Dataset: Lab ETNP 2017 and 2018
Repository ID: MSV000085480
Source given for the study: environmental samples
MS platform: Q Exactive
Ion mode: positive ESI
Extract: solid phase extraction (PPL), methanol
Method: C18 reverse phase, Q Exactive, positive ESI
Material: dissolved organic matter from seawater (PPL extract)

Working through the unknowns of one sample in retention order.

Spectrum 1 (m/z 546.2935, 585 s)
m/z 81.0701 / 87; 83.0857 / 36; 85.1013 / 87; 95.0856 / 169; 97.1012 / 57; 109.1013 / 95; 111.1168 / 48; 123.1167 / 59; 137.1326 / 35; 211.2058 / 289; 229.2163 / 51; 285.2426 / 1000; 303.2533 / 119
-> Tentatively the lipid SQMG 14:0 (C23H44O11S, [M+NH4]+).
Peak assignments: m/z 303.2533 C17H35O4+ | m/z 285.2426 C17H33O3+ | m/z 229.2163 C14H29O2+ | m/z 211.2058 C14H27O+ | m/z 123.1167 C9H15+ | m/z 111.1168 C8H15+ | m/z 109.1013 C8H13+ | m/z 97.1012 C7H13+ | m/z 95.0856 C7H11+ | m/z 85.1013 C6H13+ | m/z 81.0701 C6H9+

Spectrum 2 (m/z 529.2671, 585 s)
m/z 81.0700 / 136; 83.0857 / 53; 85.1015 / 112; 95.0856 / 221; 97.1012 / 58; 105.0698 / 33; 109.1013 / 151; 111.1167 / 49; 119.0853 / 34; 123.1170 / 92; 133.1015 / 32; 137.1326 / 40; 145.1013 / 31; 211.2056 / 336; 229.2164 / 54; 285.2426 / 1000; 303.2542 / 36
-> Probably SQMG 14:0, C23H44O11S, as [M+H]+.
Peak assignments: m/z 285.2426 C17H33O3+ | m/z 229.2164 C14H29O2+ | m/z 211.2056 C14H27O+ | m/z 137.1326 C10H17+ | m/z 123.1170 C9H15+ | m/z 111.1167 C8H15+ | m/z 109.1013 C8H13+ | m/z 97.1012 C7H13+ | m/z 95.0856 C7H11+ | m/z 85.1015 C6H13+ | m/z 83.0857 C6H11+ | m/z 81.0700 C6H9+

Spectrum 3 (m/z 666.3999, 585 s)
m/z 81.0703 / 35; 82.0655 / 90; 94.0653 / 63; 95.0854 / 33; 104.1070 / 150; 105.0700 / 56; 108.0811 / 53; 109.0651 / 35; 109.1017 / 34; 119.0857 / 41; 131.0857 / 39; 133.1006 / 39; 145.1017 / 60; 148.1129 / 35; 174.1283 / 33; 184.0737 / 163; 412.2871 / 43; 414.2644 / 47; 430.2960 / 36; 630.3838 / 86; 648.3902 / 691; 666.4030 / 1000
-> Likely formula C39H55NO8 ([M+H]+, ion C39H56NO8+).
Peak assignments: m/z 666.4030 C39H56NO8+ precursor | m/z 648.3902 C39H54NO7+ (loss of H2O) | m/z 430.2960 C26H40NO4+ | m/z 414.2644 C25H36NO4+ | m/z 184.0737 C9H12O4+• | m/z 174.1283 C12H16N+ | m/z 148.1129 C10H14N+ | m/z 145.1017 C11H13+ | m/z 133.1006 C10H13+ | m/z 131.0857 C10H11+ | m/z 119.0857 C9H11+ | m/z 109.1017 C8H13+ | m/z 109.0651 C7H9O+ | m/z 108.0811 C7H10N+ | m/z 105.0700 C8H9+ | m/z 104.1070 C5H14NO+ | m/z 95.0854 C7H11+ | m/z 94.0653 C6H8N+ | m/z 82.0655 C5H8N+ | m/z 81.0703 C6H9+

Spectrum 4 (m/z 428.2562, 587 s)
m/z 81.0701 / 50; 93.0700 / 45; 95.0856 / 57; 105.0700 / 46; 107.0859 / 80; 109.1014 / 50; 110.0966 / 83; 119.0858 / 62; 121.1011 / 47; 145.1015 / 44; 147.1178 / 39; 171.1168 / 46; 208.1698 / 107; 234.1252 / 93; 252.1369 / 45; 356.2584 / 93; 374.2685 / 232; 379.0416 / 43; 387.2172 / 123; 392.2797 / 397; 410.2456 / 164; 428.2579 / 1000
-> Ion formula probably C23H39ClNO4+.
Peak assignments: m/z 428.2579 C23H39ClNO4+ precursor | m/z 410.2456 C23H37ClNO3+ (loss of H2O) | m/z 392.2797 C23H38NO4+ (loss of HCl) | m/z 387.2172 C20H34ClNO4+• | m/z 374.2685 C23H36NO3+ (loss of H3ClO) | m/z 356.2584 C23H34NO2+ (loss of H5ClO2) | m/z 252.1369 C11H23ClNO3+ | m/z 234.1252 C11H21ClNO2+ | m/z 208.1698 C13H22NO+ | m/z 171.1168 C13H15+ | m/z 147.1178 C11H15+ | m/z 145.1015 C11H13+ | m/z 121.1011 C9H13+ | m/z 119.0858 C9H11+ | m/z 110.0966 C7H12N+ | m/z 109.1014 C8H13+ | m/z 107.0859 C8H11+ | m/z 105.0700 C8H9+ | m/z 95.0856 C7H11+ | m/z 93.0700 C7H9+ | m/z 81.0701 C6H9+

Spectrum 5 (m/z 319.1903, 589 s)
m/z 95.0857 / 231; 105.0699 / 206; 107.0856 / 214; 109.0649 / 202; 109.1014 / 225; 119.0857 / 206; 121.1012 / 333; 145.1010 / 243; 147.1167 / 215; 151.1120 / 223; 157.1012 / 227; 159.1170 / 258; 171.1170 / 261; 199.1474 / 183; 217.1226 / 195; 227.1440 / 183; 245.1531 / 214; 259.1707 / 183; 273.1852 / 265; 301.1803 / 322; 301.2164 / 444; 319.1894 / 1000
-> Composition C19H27O4+; not identified further.
Peak assignments: m/z 319.1894 C19H27O4+ precursor | m/z 301.1803 C19H25O3+ (loss of H2O) | m/z 273.1852 C18H25O2+ (loss of CH2O2) | m/z 245.1531 C16H21O2+ (loss of C3H6O2) | m/z 227.1440 C16H19O+ (loss of C3H8O3) | m/z 217.1226 C14H17O2+ | m/z 199.1474 C15H19+ | m/z 171.1170 C13H15+ | m/z 159.1170 C12H15+ | m/z 157.1012 C12H13+ | m/z 151.1120 C10H15O+ | m/z 147.1167 C11H15+ | m/z 145.1010 C11H13+ | m/z 121.1012 C9H13+ | m/z 119.0857 C9H11+ | m/z 109.1014 C8H13+ | m/z 109.0649 C7H9O+ | m/z 107.0856 C8H11+ | m/z 105.0699 C8H9+ | m/z 95.0857 C7H11+

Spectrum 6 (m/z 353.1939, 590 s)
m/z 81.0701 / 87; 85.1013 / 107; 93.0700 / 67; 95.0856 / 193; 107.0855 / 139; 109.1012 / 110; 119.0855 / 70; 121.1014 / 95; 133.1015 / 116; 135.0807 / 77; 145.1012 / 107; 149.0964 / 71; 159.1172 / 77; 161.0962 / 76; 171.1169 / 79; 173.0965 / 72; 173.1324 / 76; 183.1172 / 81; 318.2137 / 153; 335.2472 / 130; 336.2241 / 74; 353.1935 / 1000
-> Likely formula C17H30O6 ([M+Na]+, ion C17H30NaO6+). Likely class: Fatty Acyls. Another ion of the same compound would help confirm this.
Peak assignments: m/z 353.1935 C17H30NaO6+ precursor | m/z 183.1172 C14H15+ | m/z 173.1324 C13H17+ | m/z 173.0965 C12H13O+ | m/z 171.1169 C13H15+ | m/z 161.0962 C11H13O+ | m/z 159.1172 C12H15+ | m/z 149.0964 C10H13O+ | m/z 145.1012 C11H13+ | m/z 135.0807 C9H11O+ | m/z 133.1015 C10H13+ | m/z 121.1014 C9H13+ | m/z 119.0855 C9H11+ | m/z 109.1012 C8H13+ | m/z 107.0855 C8H11+ | m/z 95.0856 C7H11+ | m/z 93.0700 C7H9+ | m/z 85.1013 C6H13+ | m/z 81.0701 C6H9+

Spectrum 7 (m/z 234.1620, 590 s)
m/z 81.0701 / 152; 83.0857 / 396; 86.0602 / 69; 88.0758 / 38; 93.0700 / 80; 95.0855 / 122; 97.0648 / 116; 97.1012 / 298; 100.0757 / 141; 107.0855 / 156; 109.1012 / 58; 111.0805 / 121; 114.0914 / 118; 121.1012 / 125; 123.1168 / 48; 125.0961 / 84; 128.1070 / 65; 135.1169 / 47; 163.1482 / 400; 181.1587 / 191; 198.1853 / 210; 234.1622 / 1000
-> Ion formula probably C12H25ClNO+.
Peak assignments: m/z 234.1622 C12H25ClNO+ precursor | m/z 198.1853 C12H24NO+ (loss of HCl) | m/z 128.1070 C7H14NO+ | m/z 125.0961 C8H13O+ | m/z 123.1168 C9H15+ | m/z 121.1012 C9H13+ | m/z 114.0914 C6H12NO+ | m/z 111.0805 C7H11O+ | m/z 109.1012 C8H13+ | m/z 107.0855 C8H11+ | m/z 100.0757 C5H10NO+ | m/z 97.1012 C7H13+ | m/z 97.0648 C6H9O+ | m/z 95.0855 C7H11+ | m/z 93.0700 C7H9+ | m/z 88.0758 C4H10NO+ | m/z 86.0602 C4H8NO+ | m/z 83.0857 C6H11+ | m/z 81.0701 C6H9+

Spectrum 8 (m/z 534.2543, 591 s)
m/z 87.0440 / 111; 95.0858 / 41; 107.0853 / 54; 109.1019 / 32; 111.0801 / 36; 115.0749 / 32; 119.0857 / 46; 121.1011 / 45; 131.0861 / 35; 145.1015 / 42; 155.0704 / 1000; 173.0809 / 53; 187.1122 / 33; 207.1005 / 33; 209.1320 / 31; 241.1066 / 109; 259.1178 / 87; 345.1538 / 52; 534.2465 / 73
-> [M+NH4]+ of C24H36O12; best candidate, uncertain: CC1CC(=O)OC(C)CC(=O)OC(C)CC(=O)OC(C)CC(=O)OC(C)CC(=O)OC(C)CC(=O)O1.
Peak assignments: m/z 345.1538 C16H25O8+ | m/z 259.1178 C12H19O6+ | m/z 241.1066 C12H17O5+ | m/z 173.0809 C8H13O4+ | m/z 155.0704 C8H11O3+ | m/z 145.1015 C11H13+ | m/z 121.1011 C9H13+ | m/z 119.0857 C9H11+ | m/z 107.0853 C8H11+ | m/z 95.0858 C7H11+ | m/z 87.0440 C4H7O2+
Ranked candidates for C24H36O12 [M+NH4]+: CC1CC(=O)OC(C)CC(=O)OC(C)CC(=O)OC(C)CC(=O)OC(C)CC(=O)OC(C)CC(=O)O1, p=0.57 | CCC1OC(=O)C(CC)OC(=O)C(CC)OC(=O)C(CC)OC(=O)C(CC)OC(=O)C(CC)OC1=O, p=0.09 | none of these, p=0.34
